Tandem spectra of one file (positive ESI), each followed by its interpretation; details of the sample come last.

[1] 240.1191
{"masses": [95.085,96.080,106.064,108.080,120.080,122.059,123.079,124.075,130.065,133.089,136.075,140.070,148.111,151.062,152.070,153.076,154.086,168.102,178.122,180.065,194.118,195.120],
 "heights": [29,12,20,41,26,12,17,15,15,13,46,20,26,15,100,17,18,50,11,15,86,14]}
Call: Tentative formulas, best first: C12H18NO4+, score 0.27. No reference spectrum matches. Retention time: 3.0 min.

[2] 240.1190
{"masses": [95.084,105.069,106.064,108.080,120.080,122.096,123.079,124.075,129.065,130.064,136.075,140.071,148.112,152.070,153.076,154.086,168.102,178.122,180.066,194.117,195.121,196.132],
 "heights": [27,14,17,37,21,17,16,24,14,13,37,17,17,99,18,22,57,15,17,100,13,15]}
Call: Tentative formulas, best first: C12H18NO4+, score 0.51. If right, neutral C12H17NO4, [M+H]+. Under C12H18NO4+: fragments: 196.132 C11H18NO2+, 194.117 C11H16NO2+, 180.066 C9H10NO3+, 178.122 C11H16NO+, 168.102 C9H14NO2+, 154.086 C8H12NO2+, 152.070 C8H10NO2+, 148.112 C10H14N+, 140.071 C7H10NO2+, 136.075 C8H10NO+, 130.064 C9H8N+, 124.075 C7H10NO+, 123.079 C8H11O+, 122.096 C8H12N+, 108.080 C7H10N+, 106.064 C7H8N+, 105.069 C8H9+, 95.084 C7H11+. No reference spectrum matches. Retention time: 3.0 min.

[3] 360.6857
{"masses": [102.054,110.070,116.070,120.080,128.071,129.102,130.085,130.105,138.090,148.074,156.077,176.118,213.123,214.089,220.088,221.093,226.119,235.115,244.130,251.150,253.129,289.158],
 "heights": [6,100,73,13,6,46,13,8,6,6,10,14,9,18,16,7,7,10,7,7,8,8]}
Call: Low-mass fragments fit 116.070 C5H10NO2+, 102.054 C4H8NO2+. Formula: undetermined. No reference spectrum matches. Retention time: 3.2 min.

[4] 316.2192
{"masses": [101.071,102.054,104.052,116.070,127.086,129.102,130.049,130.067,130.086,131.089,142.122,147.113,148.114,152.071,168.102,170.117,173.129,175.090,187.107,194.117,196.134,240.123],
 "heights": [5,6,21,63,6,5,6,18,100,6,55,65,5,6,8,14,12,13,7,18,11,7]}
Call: Tentative composition C15H30N3O4+. Confidence 0.53. Retention time: 3.2 min.
Peak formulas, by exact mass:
  101.071 C4H9N2O+
  102.054 C4H8NO2+
  116.070 C5H10NO2+
  127.086 C6H11N2O+
  129.102 C6H13N2O+
  130.049 C5H8NO3+
  130.086 C6H12NO2+
  142.122 C8H16NO+
  147.113 C6H15N2O2+
  152.071 C8H10NO2+
  168.102 C9H14NO2+
  170.117 C9H16NO2+
  173.129 C8H17N2O2+
  187.107 C8H15N2O3+
  196.134 C11H18NO2+

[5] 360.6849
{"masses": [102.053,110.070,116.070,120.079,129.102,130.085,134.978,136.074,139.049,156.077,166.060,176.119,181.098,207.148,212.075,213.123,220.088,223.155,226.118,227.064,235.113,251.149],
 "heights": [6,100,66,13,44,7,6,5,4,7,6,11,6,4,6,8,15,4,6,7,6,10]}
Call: Low-mass fragments fit 116.070 C5H10NO2+, 102.053 C4H8NO2+. Formula: undetermined. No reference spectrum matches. Retention time: 3.2 min.

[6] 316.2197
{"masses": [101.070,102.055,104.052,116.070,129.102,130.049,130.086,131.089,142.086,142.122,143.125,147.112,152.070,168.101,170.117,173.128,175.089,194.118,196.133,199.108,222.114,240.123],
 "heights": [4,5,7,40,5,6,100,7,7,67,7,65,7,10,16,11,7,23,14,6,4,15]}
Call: Tentative composition C15H30N3O4+. Confidence 0.53. Retention time: 3.2 min.
Peak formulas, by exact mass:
  101.070 C4H9N2O+
  102.055 C4H8NO2+
  116.070 C5H10NO2+
  129.102 C6H13N2O+
  130.049 C5H8NO3+
  130.086 C6H12NO2+
  142.086 C7H12NO2+
  142.122 C8H16NO+
  147.112 C6H15N2O2+
  152.070 C8H10NO2+
  168.101 C9H14NO2+
  170.117 C9H16NO2+
  173.128 C8H17N2O2+
  196.133 C11H18NO2+
  199.108 C9H15N2O3+

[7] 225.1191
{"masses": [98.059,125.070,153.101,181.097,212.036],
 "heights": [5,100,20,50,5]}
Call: Tentative composition C11H17N2O3+. This scan alone may not settle the call. Confidence 0.85. Retention time: 3.3 min.
Peak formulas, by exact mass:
  98.059 C5H8NO+
  125.070 C6H9N2O+
  153.101 C8H13N2O+ loss of C3H4O2
  181.097 C9H13N2O2+ loss of C2H4O

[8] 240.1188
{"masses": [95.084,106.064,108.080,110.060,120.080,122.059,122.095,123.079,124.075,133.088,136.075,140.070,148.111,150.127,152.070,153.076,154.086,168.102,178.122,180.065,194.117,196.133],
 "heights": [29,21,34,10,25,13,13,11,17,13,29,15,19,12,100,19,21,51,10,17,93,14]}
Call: Tentative formulas, best first: C12H18NO4+, score 0.50. If right, neutral C12H17NO4, [M+H]+. Under C12H18NO4+: main product ions: 196.133 C11H18NO2+, 194.117 C11H16NO2+, 180.065 C9H10NO3+, 178.122 C11H16NO+, 168.102 C9H14NO2+, 154.086 C8H12NO2+, 152.070 C8H10NO2+, 150.127 C10H16N+, 148.111 C10H14N+, 140.070 C7H10NO2+, 136.075 C8H10NO+, 124.075 C7H10NO+, 123.079 C8H11O+, 122.095 C8H12N+, 122.059 C7H8NO+, 110.060 C6H8NO+, 108.080 C7H10N+, 106.064 C7H8N+, 95.084 C7H11+. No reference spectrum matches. Retention time: 3.3 min.

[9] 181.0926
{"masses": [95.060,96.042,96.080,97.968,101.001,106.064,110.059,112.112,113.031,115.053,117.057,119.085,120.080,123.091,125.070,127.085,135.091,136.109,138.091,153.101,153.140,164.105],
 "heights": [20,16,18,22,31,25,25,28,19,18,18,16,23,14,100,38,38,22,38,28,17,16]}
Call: Mass differences fit C5H8 to 113.031. Low-mass fragments fit 112.112 C7H14N+. Formula: undetermined. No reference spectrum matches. Retention time: 3.3 min.

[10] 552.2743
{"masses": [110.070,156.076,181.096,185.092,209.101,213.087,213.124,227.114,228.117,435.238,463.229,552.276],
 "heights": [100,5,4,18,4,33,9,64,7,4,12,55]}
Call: Ion C24H38N7O8+, likely [M+H]+ of C24H37N7O8; structure open. Confidence 0.75. Retention time: 3.3 min.
Peak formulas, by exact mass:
  110.070 C5H8N3+
  156.076 C6H10N3O2+
  181.096 C9H13N2O2+
  185.092 C8H13N2O3+
  435.238 C18H35N4O8+
  463.229 C21H31N6O6+ loss of C3H7NO2
  552.276 precursor

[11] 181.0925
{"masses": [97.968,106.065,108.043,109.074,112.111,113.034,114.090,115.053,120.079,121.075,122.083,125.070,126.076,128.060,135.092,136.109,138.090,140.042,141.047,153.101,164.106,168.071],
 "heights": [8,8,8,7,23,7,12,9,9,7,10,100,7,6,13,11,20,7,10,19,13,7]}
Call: Low-mass fragments fit 112.111 C7H14N+. Formula: undetermined. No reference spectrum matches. Retention time: 3.4 min.

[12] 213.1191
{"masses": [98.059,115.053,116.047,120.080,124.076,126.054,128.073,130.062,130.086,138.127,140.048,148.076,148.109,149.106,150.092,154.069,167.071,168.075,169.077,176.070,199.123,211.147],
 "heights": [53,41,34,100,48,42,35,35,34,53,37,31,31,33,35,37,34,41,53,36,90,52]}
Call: Low-mass fragments fit 138.127 C9H16N+. Formula: undetermined. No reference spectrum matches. Retention time: 3.4 min.

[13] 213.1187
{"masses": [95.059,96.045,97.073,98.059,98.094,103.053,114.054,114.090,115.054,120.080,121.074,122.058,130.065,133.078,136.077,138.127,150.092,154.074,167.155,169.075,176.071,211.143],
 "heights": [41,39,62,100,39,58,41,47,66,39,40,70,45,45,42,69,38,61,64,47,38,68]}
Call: Low-mass fragments fit 98.094 C6H12N+. Formula: undetermined. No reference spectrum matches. Retention time: 3.5 min.

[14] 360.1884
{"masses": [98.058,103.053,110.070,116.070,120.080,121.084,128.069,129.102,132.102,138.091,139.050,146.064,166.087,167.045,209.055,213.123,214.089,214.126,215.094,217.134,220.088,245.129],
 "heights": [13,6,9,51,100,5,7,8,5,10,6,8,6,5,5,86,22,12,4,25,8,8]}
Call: [M+H]+ of C19H25N3O4; probably Phe-Pro-Pro, NC(Cc1ccccc1)C(=O)N1CCCC1C(=O)N1CCCC1C(=O)O or a near isomer. Confidence 0.73. Retention time: 3.6 min.
Peak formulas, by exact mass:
  98.058 C5H8NO+
  103.053 C8H7+
  110.070 C5H8N3+
  116.070 C5H10NO2+
  128.069 C6H10NO2+
  129.102 C6H13N2O+
  132.102 C6H14NO2+
  138.091 C8H12NO+
  139.050 C6H7N2O2+
  166.087 C9H12NO2+
  167.045 C7H7N2O3+
  209.055 C9H9N2O4+
  213.123 C10H17N2O3+
  217.134 C13H17N2O+
  245.129 C14H17N2O2+
Structure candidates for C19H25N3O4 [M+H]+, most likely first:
  Phe-Pro-Pro, NC(Cc1ccccc1)C(=O)N1CCCC1C(=O)N1CCCC1C(=O)O 0.73
  other 0.27

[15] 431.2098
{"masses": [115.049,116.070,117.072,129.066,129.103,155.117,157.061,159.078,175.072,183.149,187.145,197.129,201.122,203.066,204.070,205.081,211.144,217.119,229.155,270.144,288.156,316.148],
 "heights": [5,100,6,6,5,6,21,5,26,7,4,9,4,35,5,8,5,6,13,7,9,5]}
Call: Ion C18H31N4O8+, likely [M+H]+ of C18H30N4O8; structure open. This scan alone may not settle the call. Confidence 0.89. Retention time: 3.6 min.
Peak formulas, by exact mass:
  115.049 C4H7N2O2+
  116.070 C5H10NO2+
  129.066 C5H9N2O2+
  129.103 C6H13N2O+
  155.117 C8H15N2O+
  157.061 C6H9N2O3+
  159.078 C11H11O+
  175.072 C6H11N2O4+
  183.149 C10H19N2O+
  187.145 C14H19+
  197.129 C10H17N2O2+
  201.122 C9H17N2O3+
  203.066 C7H11N2O5+
  205.081 C7H13N2O5+
  211.144 C11H19N2O2+
  270.144 C12H20N3O4+
  316.148 C13H22N3O6+

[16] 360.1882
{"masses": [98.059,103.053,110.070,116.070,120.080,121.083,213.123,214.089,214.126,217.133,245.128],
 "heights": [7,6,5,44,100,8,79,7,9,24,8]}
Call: [M+H]+ of C19H25N3O4; probably Phe-Pro-Pro, NC(Cc1ccccc1)C(=O)N1CCCC1C(=O)N1CCCC1C(=O)O or a near isomer. Confidence 0.75. Retention time: 3.7 min.
Peak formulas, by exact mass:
  98.059 C5H8NO+
  103.053 C8H7+
  110.070 C5H8N3+
  116.070 C5H10NO2+
  213.123 C10H17N2O3+
  217.133 C13H17N2O+
  245.128 C14H17N2O2+
Structure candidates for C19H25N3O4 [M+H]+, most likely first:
  Phe-Pro-Pro, NC(Cc1ccccc1)C(=O)N1CCCC1C(=O)N1CCCC1C(=O)O 0.75
  other 0.25

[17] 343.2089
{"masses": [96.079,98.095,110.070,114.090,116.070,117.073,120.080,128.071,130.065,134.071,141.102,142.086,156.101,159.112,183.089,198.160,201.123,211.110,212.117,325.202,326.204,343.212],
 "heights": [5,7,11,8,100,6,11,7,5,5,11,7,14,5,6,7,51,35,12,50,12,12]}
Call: Low-mass fragments fit 116.070 C5H10NO2+, 98.095 C6H12N+. Tentative formulas, best first: C19H27N4O2+, score 0.25. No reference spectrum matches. Retention time: 3.7 min.

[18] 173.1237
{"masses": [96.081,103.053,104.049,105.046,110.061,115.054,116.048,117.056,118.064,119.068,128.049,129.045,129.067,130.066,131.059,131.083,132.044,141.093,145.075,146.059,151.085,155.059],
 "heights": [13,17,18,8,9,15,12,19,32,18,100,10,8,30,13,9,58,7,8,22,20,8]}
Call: Formula: undetermined. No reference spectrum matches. Retention time: 3.8 min.

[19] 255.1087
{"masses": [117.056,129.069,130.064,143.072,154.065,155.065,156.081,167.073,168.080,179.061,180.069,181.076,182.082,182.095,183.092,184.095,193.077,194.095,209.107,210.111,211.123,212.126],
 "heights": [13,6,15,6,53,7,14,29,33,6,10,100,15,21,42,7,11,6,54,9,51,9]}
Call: Ion C15H15N2O2+, likely [M+H]+ of C15H14N2O2; structure open. Confidence 0.77. Retention time: 3.8 min.
Peak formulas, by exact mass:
  129.069 C10H9+
  130.064 C9H8N+
  154.065 C11H8N+
  156.081 C11H10N+ loss of C4H5NO2
  168.080 C12H10N+ loss of C3H5NO2
  179.061 C12H7N2+ loss of C3H8O2
  181.076 C12H9N2+ loss of C3H6O2
  182.095 C13H12N+ loss of C2H3NO2
  183.092 C12H11N2+ loss of C3H4O2
  193.077 C13H9N2+ loss of C2H6O2
  194.095 C14H12N+ loss of CH3NO2
  209.107 C14H13N2+ loss of CH2O2
  211.123 C14H15N2+ loss of CO2

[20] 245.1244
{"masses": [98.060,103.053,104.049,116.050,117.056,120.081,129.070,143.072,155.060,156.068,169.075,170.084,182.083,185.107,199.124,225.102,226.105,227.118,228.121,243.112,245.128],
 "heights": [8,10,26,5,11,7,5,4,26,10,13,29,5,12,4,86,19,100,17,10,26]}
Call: Tentative composition C14H17N2O2+. Confidence 0.73. Retention time: 3.8 min.
Peak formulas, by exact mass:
  98.060 C5H8NO+
  103.053 C8H7+
  104.049 C7H6N+
  116.050 C8H6N+
  129.070 C10H9+
  155.060 C10H7N2+ loss of C4H10O2
  169.075 C11H9N2+ loss of C3H8O2
  185.107 C12H13N2+ loss of C2H4O2
  199.124 C13H15N2+ loss of CH2O2
  227.118 C14H15N2O+ loss of H2O
  245.128 precursor

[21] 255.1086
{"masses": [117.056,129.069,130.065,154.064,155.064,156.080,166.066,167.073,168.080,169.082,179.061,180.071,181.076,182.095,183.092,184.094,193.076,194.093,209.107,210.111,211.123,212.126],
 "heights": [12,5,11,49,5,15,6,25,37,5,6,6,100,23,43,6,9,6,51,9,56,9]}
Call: Ion C15H15N2O2+, likely [M+H]+ of C15H14N2O2; structure open. Confidence 0.77. Retention time: 3.9 min.
Peak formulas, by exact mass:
  129.069 C10H9+
  130.065 C9H8N+
  154.064 C11H8N+
  156.080 C11H10N+ loss of C4H5NO2
  166.066 C12H8N+ loss of C3H7NO2
  168.080 C12H10N+ loss of C3H5NO2
  179.061 C12H7N2+ loss of C3H8O2
  181.076 C12H9N2+ loss of C3H6O2
  182.095 C13H12N+ loss of C2H3NO2
  183.092 C12H11N2+ loss of C3H4O2
  193.076 C13H9N2+ loss of C2H6O2
  194.093 C14H12N+ loss of CH3NO2
  209.107 C14H13N2+ loss of CH2O2
  211.123 C14H15N2+ loss of CO2

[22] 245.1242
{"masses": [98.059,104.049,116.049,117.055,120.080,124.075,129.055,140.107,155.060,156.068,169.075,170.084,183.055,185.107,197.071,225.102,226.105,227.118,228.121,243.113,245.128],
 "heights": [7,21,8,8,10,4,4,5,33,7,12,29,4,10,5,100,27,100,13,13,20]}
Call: Tentative composition C14H17N2O2+. Confidence 0.73. Retention time: 3.9 min.
Peak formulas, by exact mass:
  98.059 C5H8NO+
  104.049 C7H6N+
  116.049 C8H6N+
  124.075 C7H10NO+
  140.107 C8H14NO+
  155.060 C10H7N2+ loss of C4H10O2
  169.075 C11H9N2+ loss of C3H8O2
  183.055 C11H7N2O+ loss of C3H10O
  185.107 C12H13N2+ loss of C2H4O2
  197.071 C12H9N2O+ loss of C2H8O
  227.118 C14H15N2O+ loss of H2O
  245.128 precursor

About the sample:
Organism: Photorhabdus or Xenorhabdus
Acquired on: impact
Preparation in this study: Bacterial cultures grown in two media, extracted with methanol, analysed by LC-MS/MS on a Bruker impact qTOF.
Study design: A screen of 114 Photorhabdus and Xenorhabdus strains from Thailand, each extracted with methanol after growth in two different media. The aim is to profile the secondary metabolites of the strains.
Method: Bruker impact qTOF LC-MS/MS
Extract: methanol
Material: bacterial culture extract
Study: PhotoXeno Thai screen
